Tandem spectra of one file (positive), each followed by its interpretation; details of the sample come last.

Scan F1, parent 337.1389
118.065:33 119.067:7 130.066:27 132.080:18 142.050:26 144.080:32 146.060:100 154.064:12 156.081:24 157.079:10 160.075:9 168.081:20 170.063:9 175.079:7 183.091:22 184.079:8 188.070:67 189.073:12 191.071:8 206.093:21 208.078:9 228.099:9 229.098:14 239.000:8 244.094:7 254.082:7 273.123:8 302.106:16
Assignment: Small ions: 156.081 C11H10N+, 142.050 C6H8NO3+, 118.065 C8H8N+. No formula scored well. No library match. It comes off at 1.2 min.

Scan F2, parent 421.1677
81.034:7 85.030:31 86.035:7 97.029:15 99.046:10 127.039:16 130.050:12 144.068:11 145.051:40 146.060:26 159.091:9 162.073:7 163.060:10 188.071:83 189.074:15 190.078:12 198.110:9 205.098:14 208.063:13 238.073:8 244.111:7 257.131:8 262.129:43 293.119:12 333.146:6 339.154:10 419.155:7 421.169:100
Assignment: Small ions: 127.039 C6H7O3+. No formula scored well. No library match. It comes off at 1.3 min.

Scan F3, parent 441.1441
85.030:11[C4H5O2+] 97.026:8 108.043:20[C4H4N4+•] 109.029:9[C6H5O2+] 120.085:11[C5H14NS+] 124.088:45[C6H10N3+] 127.040:15[C6H7O3+] 134.059:8[C6H6N4+•] 145.050:13[C6H9O4+] 146.058:9 147.045:8[C9H7O2+] 156.010:25 160.075:16[C8H8N4+•] 164.073:11 186.032:36 192.066:8[C10H10NO3+] 204.043:54 205.047:10 205.093:9[C6H13N4O4+] 254.101:15[C16H16NS+ loss of C2H9N3O7] 279.087:7[C14H15O6+ loss of C4H10N4OS] 286.093:13[C12H16NO7+ loss of C6H9N3S] 318.065:19[C12H16NO7S+ loss of C6H9N3] 321.106:9 322.104:9[C14H16N3O6+ loss of C4H9NOS] 396.167:8 439.209:8 441.143:100[C18H25N4O7S+ (precursor)]
Assignment: Likely Cc1cc(C)nc(NS(=O)(=O)c2ccc(NC3OC(CO)C(O)C(O)C3O)cc2)n1 (C18H24N4O7S, [M+H]+). It comes off at 1.4 min.
Chance of each structure for C18H24N4O7S [M+H]+: Cc1cc(C)nc(NS(=O)(=O)c2ccc(NC3OC(CO)C(O)C(O)C3O)cc2)n1: 0.71; not listed: 0.29

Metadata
Study organism: Rhinoceros
Mass spectrometer: maXis
Preparation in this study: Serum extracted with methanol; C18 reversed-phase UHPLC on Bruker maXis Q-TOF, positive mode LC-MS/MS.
Project: SD Zoo - Rhino serum - 2020
Accession: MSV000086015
